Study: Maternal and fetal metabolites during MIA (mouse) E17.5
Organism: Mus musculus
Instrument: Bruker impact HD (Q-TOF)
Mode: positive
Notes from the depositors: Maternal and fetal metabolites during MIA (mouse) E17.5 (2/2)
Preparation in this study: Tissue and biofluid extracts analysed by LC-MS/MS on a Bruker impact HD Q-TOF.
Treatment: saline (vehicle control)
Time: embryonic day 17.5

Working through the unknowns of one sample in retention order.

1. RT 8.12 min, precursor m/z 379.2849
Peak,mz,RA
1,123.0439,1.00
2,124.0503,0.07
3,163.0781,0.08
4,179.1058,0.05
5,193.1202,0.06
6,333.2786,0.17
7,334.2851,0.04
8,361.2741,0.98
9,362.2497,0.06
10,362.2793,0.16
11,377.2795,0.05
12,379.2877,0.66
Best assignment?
Mass differences fit H2O to 361.2741, CH2O2 to 333.2786. Ranked ion formulas (unconfirmed): C23H39O4+ (55% of fragment height). Under C23H39O4+: fragments: 361.2741 C23H37O3+, 333.2786 C22H37O2+, 179.1058 C11H15O2+, 123.0439 C7H7O2+.

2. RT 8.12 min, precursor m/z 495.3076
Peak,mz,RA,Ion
1,95.0851,0.09,C7H11+
2,98.9857,0.16,
3,111.1145,0.05,
4,116.9906,0.04,
5,137.1316,0.05,C10H17+
6,155.0107,1.00,C3H8O5P+
7,156.0141,0.04,
8,161.1351,0.05,
9,173.0191,0.44,
10,229.0477,0.48,C6H14O7P+
11,247.0568,0.11,C6H16O8P+
12,249.2574,0.07,C18H33+
13,281.0827,0.07,
14,493.2708,0.05,
15,495.3080,0.69,C24H48O8P+ precursor
Which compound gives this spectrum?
Ion C24H48O8P+, likely [M+H]+ of C24H47O8P; structure open. Likely class: Glycerophospholipids. This scan alone may not settle the call.

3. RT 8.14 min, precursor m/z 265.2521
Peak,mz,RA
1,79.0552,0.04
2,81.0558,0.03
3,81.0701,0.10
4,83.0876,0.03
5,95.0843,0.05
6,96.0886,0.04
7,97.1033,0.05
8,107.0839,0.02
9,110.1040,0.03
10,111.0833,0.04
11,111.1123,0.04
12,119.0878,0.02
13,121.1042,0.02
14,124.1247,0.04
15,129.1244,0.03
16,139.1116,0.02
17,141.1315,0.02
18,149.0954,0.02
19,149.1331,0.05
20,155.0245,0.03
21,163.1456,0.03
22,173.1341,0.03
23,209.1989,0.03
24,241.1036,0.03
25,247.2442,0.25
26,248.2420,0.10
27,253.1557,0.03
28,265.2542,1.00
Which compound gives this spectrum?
By mass alone: 149.1331 C11H17+, 139.1116 C9H15O+, 81.0701 C6H9+.

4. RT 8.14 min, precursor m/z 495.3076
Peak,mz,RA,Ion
1,81.0690,0.04,C6H9+
2,95.0868,0.06,
3,98.9841,0.23,H4O4P+
4,109.1024,0.05,
5,155.0102,1.00,C3H8O5P+
6,156.0125,0.07,
7,173.0199,0.30,C3H10O6P+
8,229.0471,0.43,C6H14O7P+
9,247.0555,0.12,
10,249.2607,0.06,
11,281.0763,0.07,
12,495.3092,0.60,C24H48O8P+ precursor
What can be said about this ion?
Probably LPG O-18:2, C24H47O8P, as [M+H]+.

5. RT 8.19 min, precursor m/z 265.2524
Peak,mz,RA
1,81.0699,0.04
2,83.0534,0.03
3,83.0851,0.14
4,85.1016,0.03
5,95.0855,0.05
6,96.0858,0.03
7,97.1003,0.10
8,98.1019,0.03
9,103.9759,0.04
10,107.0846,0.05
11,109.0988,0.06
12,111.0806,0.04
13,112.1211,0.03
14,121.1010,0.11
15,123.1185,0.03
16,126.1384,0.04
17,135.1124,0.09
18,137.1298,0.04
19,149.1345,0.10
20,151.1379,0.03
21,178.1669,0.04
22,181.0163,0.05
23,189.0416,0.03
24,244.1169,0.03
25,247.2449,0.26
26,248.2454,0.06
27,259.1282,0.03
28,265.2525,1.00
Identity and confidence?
The ion is C18H33O+.

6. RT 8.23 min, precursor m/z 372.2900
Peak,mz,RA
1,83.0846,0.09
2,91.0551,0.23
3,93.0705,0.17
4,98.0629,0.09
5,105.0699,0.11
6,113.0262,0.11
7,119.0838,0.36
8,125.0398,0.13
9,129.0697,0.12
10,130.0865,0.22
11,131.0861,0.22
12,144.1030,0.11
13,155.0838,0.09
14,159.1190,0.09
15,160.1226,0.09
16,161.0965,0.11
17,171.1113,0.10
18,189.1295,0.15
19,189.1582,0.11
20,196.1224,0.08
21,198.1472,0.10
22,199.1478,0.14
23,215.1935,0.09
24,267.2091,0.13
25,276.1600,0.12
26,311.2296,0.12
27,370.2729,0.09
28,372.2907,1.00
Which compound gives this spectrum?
Ion formula probably C24H38NO2+. This scan alone may not settle the call.

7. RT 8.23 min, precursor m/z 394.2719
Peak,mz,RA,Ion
1,79.0530,0.04,
2,109.1033,0.04,
3,111.1169,0.03,C8H15+
4,112.9981,0.17,
5,114.0034,0.04,
6,114.0903,0.03,C6H12NO+
7,119.0894,0.03,
8,131.1172,0.03,
9,137.1171,0.03,
10,149.0984,0.04,
11,169.0260,0.40,C9H6NaO2+
12,175.1500,0.03,
13,186.0743,0.03,
14,209.1844,0.03,
15,227.1752,0.03,
16,267.0380,0.03,
17,283.2675,0.03,
18,316.2261,0.03,C20H30NO2+ (C4H7Na lost)
19,325.1544,0.03,
20,345.2399,0.03,
21,350.2043,0.04,
22,356.1919,0.03,
23,357.2231,0.05,
24,359.1161,0.04,
25,363.1754,0.04,
26,371.6942,0.03,
27,392.2266,0.06,
28,394.2693,1.00,C24H37NNaO2+ precursor
Which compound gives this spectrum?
Tentatively the lipid NAE 22:6 (C24H37NO2, [M+Na]+). Another ion of the same compound would help confirm this.

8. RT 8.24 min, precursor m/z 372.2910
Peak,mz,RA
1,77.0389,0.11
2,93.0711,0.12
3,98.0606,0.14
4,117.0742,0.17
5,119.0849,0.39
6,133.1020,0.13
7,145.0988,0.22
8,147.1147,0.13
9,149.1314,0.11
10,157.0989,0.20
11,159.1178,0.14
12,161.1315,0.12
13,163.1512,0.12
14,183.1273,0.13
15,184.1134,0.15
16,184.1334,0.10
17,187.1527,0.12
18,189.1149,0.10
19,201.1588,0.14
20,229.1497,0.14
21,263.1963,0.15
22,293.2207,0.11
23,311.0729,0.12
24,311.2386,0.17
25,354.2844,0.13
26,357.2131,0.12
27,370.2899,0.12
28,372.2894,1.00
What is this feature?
Ion formula probably C24H38NO2+. This scan alone may not settle the call.
